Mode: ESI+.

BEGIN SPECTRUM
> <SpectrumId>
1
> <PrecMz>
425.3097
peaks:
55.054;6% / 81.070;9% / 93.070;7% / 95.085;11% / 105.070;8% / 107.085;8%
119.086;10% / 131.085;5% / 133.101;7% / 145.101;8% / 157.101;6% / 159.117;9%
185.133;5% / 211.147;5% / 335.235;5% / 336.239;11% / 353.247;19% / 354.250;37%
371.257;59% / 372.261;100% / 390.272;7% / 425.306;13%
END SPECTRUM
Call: The ion is C24H42NO5+. What was isolated is the M+1 isotope of that ion. Retention time: 6.3 min.

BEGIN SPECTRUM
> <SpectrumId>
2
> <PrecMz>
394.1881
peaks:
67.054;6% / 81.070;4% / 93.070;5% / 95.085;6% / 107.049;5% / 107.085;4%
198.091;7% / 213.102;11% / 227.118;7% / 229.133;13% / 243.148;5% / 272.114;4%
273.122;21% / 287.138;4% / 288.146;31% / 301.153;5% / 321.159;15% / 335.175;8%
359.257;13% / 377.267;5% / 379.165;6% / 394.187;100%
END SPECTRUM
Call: Likely metal adduct ion. Confidence 0.58. Retention time: 6.3 min.

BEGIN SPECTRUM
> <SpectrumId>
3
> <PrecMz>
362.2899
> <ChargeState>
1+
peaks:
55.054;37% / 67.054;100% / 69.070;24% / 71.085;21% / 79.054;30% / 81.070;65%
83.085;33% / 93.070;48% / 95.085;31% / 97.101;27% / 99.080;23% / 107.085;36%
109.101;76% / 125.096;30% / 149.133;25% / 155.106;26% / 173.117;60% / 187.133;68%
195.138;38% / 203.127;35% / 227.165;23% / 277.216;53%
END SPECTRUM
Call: Ion C19H40NO5+, likely [M+NH4]+ of C19H36O5; structure open. Confidence 0.99. Retention time: 6.3 min.

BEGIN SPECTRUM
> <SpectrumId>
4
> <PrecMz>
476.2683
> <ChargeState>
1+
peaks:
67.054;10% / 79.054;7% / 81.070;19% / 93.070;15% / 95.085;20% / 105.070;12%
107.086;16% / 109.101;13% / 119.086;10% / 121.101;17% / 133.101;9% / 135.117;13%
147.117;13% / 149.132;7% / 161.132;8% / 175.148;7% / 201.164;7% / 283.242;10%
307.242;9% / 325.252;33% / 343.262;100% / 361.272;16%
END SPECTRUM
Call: Ion C23H42NO7S+, likely [M+NH4]+ of C23H38O7S; structure open. Class: Steroids and steroid derivatives. Confidence 0.95. Retention time: 6.3 min.
Possible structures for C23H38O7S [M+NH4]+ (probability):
- 0.07 CC(CC(=O)O)C1CCC2C3C(O)CC4CC(OS(=O)(=O)O)CCC4(C)C3CCC12C (in silico)
- 0.06 CC(CC(=O)O)C1CCC2C3C(OS(=O)(=O)O)CC4CC(O)CCC4(C)C3CCC12C (in silico)
- 0.03 Deoxycholic acid 3-sulfate, CC(CCC(=O)O)C1CCC2C3CCC4CC(OS(=O)(=O)O)CCC4(C)C3CC(O)C12
- 0.84 not listed

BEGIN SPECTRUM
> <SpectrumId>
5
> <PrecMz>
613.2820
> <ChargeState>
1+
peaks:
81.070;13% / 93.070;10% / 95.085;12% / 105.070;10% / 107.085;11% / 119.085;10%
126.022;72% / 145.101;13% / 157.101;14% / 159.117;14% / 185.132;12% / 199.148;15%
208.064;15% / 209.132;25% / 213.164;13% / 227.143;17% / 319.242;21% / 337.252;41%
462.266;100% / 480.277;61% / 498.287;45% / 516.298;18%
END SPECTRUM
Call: Tentatively 3-Sulfocholyltaurine, CC(CCC(=O)NCCS(=O)(=O)O)C1CCC2C3C(O)CC4CC(OS(=O)(=O)O)CCC4(C)C3CC(O)C12C or a related isomer (C26H45NO10S2, [M+NH4]+). Confidence 0.52. Retention time: 6.3 min.
Possible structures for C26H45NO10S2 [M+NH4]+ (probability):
- 0.26 3-Sulfocholyltaurine, CC(CCC(=O)NCCS(=O)(=O)O)C1CCC2C3C(O)CC4CC(OS(=O)(=O)O)CCC4(C)C3CC(O)C12C
- 0.16 CC(CCC(=O)NCCS(=O)(=O)O)C1CCC2C3C(OS(=O)(=O)O)CC4CC(O)CCC4(C)C3CC(O)C12C
- 0.58 not listed

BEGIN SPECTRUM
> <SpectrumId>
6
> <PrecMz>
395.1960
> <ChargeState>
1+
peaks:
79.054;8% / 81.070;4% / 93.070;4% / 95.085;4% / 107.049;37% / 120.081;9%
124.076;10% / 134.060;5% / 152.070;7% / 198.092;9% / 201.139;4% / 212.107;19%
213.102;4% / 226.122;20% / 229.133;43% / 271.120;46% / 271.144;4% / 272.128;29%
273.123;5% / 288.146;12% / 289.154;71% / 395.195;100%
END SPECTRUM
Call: Ion C23H27N2O4+, likely [M+H]+ of C23H26N2O4; structure open. Confidence 0.90. Retention time: 6.3 min.

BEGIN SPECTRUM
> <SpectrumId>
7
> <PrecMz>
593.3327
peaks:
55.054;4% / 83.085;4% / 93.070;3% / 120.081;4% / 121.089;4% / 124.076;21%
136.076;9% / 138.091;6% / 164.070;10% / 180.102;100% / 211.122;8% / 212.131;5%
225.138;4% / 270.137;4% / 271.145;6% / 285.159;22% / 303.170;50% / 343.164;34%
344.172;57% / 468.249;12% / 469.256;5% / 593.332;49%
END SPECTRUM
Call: Tentatively Urobilinogen, CCC1=C(C)C(Cc2[nH]c(Cc3[nH]c(CC4NC(=O)C(C)=C4CC)c(C)c3CCC(=O)O)c(CCC(=O)O)c2C)NC1=O (C33H44N4O6, [M+H]+). Confidence 0.69. Retention time: 6.4 min.
Possible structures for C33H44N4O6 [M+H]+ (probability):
- 0.69 Urobilinogen, CCC1=C(C)C(Cc2[nH]c(Cc3[nH]c(CC4NC(=O)C(C)=C4CC)c(C)c3CCC(=O)O)c(CCC(=O)O)c2C)NC1=O
- 0.06 CCC1=C(C)C(Cc2[nH]c(Cc3[nH]c(CC4NC(=O)C(CC)=C4C)c(C)c3CCC(=O)O)c(CCC(=O)O)c2C)NC1=O
- 0.25 not listed

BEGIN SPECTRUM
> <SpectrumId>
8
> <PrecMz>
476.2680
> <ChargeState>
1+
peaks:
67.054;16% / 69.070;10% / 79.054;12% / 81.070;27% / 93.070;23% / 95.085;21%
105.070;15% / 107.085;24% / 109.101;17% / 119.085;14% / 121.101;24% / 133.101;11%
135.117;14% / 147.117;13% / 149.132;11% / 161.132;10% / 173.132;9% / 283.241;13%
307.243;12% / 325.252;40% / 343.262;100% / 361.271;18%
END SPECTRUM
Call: Ion C23H42NO7S+, likely [M+NH4]+ of C23H38O7S; structure open. Confidence 0.94. Retention time: 6.4 min.
Possible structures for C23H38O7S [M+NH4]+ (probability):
- 0.07 CC(CC(=O)O)C1CCC2C3C(O)CC4CC(OS(=O)(=O)O)CCC4(C)C3CCC12C (in silico)
- 0.06 CC(CC(=O)O)C1CCC2C3C(OS(=O)(=O)O)CC4CC(O)CCC4(C)C3CCC12C (in silico)
- 0.03 Deoxycholic acid 3-sulfate, CC(CCC(=O)O)C1CCC2C3CCC4CC(OS(=O)(=O)O)CCC4(C)C3CC(O)C12
- 0.84 not listed

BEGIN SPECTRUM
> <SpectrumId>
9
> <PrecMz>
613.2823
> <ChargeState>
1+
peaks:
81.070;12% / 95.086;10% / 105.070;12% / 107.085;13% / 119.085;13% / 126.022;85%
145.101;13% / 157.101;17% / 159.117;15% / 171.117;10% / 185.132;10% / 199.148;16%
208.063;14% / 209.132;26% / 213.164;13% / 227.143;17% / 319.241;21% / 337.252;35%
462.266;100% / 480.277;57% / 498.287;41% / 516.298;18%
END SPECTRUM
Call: The ion is C26H49N2O10S2+. Confidence 0.97. Retention time: 6.4 min.

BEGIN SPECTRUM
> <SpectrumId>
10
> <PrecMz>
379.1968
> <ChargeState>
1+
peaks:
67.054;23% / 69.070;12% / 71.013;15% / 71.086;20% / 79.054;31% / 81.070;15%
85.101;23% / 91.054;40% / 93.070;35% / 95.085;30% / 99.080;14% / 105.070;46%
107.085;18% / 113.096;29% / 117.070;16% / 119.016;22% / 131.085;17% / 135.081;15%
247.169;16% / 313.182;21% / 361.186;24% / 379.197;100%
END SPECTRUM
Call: Losses from the precursor: H2O to 361.186. By mass alone: 113.096 C7H13O+, 105.070 C8H9+, 95.085 C7H11+, 93.070 C7H9+, 91.054 C7H7+, 85.101 C6H13+, 79.054 C6H7+, 67.054 C5H7+. Often a marker: 91.054 (benzyl or tropylium); isomers are possible. Tentative formulas, best first: C17H31O9+, score 0.82; C18H27N4O5+, score 0.11. If right, neutral C17H30O9, [M+H]+. Retention time: 6.4 min.

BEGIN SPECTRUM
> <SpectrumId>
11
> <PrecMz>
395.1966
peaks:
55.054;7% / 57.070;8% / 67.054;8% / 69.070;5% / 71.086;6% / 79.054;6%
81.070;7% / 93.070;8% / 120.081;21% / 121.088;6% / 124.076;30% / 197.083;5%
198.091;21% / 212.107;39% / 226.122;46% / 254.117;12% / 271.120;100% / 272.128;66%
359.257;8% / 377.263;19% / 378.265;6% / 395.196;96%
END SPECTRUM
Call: Ion C23H27N2O4+, likely [M+H]+ of C23H26N2O4; structure open. A better scan would help confirm this. Confidence 0.71. Retention time: 6.4 min.

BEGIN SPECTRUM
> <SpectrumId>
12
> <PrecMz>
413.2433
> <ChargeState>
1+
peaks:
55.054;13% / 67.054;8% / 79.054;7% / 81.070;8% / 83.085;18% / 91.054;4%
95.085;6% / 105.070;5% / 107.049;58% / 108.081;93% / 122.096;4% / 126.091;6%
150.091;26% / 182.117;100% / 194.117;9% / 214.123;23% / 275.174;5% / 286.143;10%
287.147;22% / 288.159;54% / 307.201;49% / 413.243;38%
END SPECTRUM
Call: Ion C24H33N2O4+, likely [M+H]+ of C24H32N2O4; structure open. Confidence 0.81. Retention time: 6.4 min.

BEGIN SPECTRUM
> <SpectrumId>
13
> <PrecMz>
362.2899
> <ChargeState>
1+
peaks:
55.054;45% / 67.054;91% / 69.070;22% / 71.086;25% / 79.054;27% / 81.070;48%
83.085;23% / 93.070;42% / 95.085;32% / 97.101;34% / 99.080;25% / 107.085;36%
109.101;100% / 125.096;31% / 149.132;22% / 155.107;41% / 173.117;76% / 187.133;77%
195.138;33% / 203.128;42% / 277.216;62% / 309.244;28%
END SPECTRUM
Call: Ion C19H40NO5+, likely [M+NH4]+ of C19H36O5; structure open. Class: Fatty Acyls. Confidence 0.99. Retention time: 6.4 min.

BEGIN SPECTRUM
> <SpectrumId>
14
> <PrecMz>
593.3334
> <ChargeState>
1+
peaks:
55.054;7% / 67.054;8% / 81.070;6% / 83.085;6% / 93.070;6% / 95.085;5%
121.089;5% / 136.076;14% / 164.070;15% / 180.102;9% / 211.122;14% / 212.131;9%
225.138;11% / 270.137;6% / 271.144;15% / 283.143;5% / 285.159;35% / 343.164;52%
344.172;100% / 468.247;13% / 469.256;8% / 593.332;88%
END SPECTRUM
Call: Ion C33H45N4O6+, likely [M+H]+ of C33H44N4O6; structure open. Confidence 0.72. Retention time: 6.4 min.
Possible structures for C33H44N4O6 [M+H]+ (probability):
- 0.17 CCC1=C(C)C(CC2=NC(=Cc3[nH]c(CC4NC(=O)C(C)C4CC)c(C)c3CCC(=O)O)C(CCC(=O)O)=C2C)NC1=O (in silico)
- 0.83 not listed

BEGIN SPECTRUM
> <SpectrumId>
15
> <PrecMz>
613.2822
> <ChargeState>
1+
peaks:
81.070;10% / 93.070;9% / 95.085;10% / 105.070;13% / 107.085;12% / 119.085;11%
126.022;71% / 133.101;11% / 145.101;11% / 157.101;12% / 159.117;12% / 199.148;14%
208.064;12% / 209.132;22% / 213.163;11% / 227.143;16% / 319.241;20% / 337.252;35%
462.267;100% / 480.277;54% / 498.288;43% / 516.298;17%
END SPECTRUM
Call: The ion is C26H49N2O10S2+. Confidence 0.97. Retention time: 6.5 min.

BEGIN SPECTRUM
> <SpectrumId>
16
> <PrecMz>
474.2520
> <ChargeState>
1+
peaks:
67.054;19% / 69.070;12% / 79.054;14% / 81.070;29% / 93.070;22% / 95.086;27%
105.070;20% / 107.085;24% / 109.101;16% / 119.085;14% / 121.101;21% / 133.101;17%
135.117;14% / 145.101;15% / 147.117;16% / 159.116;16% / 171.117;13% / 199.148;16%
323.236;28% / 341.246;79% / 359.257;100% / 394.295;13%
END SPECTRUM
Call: Losses from the precursor: SO3 to 394.295. Best ion formula, uncertain: C23H40NO7S+. Confidence 0.69. Retention time: 6.5 min.
Possible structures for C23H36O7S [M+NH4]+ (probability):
- 0.09 CC(CC(=O)O)C1CCC2C3C(O)C=C4CC(OS(=O)(=O)O)CCC4(C)C3CCC12C
- 0.05 CC(CC(=O)O)C1CCC2C3C(OS(=O)(=O)O)CC4CC(=O)CCC4(C)C3CCC12C (in silico)
- 0.04 CC(CC(=O)O)C1CCC2C3CCC4CC(=O)CCC4(C)C3CC(OS(=O)(=O)O)C12C (in silico)
- 0.82 not listed

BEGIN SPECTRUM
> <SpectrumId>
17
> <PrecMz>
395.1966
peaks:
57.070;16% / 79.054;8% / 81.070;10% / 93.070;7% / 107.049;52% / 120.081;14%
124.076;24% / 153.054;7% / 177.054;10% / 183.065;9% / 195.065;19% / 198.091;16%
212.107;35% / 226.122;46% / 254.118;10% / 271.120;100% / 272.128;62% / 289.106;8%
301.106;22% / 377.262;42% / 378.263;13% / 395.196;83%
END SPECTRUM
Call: Ion C23H27N2O4+, likely [M+H]+ of C23H26N2O4; structure open. A better scan would help confirm this. Confidence 0.71. Retention time: 6.5 min.

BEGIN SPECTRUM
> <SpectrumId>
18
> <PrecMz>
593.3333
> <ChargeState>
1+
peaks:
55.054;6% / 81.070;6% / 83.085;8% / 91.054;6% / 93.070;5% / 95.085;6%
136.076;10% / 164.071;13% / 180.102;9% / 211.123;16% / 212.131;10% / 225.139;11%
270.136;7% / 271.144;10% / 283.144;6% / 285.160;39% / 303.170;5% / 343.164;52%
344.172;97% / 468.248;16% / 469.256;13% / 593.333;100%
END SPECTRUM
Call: Ion C33H45N4O6+, likely [M+H]+ of C33H44N4O6; structure open. Confidence 0.72. Retention time: 6.5 min.
Possible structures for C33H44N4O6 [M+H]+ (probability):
- 0.17 CCC1=C(C)C(CC2=NC(=Cc3[nH]c(CC4NC(=O)C(C)C4CC)c(C)c3CCC(=O)O)C(CCC(=O)O)=C2C)NC1=O (in silico)
- 0.83 not listed

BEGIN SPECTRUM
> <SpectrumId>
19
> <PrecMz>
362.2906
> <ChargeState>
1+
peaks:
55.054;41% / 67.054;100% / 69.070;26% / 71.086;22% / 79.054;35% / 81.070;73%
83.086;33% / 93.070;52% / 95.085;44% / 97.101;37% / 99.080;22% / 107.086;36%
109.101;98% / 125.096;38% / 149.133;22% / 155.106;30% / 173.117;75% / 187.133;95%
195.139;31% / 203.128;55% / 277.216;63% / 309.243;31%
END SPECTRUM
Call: Ion C19H40NO5+, likely [M+NH4]+ of C19H36O5; structure open. Confidence 0.99. Retention time: 6.5 min.

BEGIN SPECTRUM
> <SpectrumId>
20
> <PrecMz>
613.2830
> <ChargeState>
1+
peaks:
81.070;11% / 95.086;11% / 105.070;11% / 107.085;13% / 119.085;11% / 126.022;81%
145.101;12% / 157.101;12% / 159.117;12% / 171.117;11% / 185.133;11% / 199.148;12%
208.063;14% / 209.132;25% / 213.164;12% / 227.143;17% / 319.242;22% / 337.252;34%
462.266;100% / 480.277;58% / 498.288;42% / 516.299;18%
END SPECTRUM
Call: The ion is C26H49N2O10S2+. Class: Steroids and steroid derivatives. Confidence 0.97. Retention time: 6.5 min.

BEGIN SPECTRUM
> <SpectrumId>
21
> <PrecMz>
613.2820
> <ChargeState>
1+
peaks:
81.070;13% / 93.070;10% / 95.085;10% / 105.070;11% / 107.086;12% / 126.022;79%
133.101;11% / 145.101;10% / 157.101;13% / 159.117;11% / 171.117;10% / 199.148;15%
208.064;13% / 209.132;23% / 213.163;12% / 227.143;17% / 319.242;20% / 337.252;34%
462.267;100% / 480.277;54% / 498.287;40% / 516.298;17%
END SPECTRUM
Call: The ion is C26H49N2O10S2+. Confidence 0.97. Retention time: 6.6 min.

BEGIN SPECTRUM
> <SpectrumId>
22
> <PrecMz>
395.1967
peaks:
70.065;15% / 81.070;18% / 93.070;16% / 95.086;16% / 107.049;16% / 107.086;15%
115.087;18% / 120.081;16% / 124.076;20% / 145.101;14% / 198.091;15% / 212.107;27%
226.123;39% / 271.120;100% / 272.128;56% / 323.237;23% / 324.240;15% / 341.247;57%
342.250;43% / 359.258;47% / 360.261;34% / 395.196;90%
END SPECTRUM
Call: Ion C23H27N2O4+, likely [M+H]+ of C23H26N2O4; structure open. A better scan would help confirm this. Confidence 0.74. Retention time: 6.6 min.

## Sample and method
Species: Mus musculus
Instrument: Q Exactive
Study: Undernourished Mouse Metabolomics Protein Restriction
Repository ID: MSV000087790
